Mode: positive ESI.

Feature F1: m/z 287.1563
180.0818   100 <C13H10N+> / 181.0876   29 / 275.1550   13 / 195.0921   6 <C13H11N2+ (C7H8 lost)> / 230.9371   4 / 257.1417   3 / 285.1345   3
What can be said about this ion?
Likely formula C20H18N2 ([M+H]+, ion C20H19N2+). Estimated probability 0.71. Observed at 415 s.

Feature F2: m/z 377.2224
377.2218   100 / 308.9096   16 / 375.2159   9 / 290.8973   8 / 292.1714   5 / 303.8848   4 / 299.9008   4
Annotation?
Ion formula probably C24H29N2O2+. This scan alone may not settle the call. Observed at 329 s.

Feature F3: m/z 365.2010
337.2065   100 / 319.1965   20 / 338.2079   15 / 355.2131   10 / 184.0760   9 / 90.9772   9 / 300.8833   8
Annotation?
Mass differences fit CO to 337.2065, CH2O2 to 319.1965. Observed at 486 s.

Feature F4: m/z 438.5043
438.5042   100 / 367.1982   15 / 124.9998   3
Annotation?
Ion formula probably C30H64N+. This scan alone may not settle the call. Observed at 518 s.

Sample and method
Sample origin: Mus musculus
Mass spectrometer: impact
Preparation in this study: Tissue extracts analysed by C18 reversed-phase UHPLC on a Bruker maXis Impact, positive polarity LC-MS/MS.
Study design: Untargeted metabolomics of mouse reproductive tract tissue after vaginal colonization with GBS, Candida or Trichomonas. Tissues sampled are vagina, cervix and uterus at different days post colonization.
Run details: method: C18 RP-UHPLC positive maXis Impact; material: uterus; treatment: Trichomonas colonization
Keywords: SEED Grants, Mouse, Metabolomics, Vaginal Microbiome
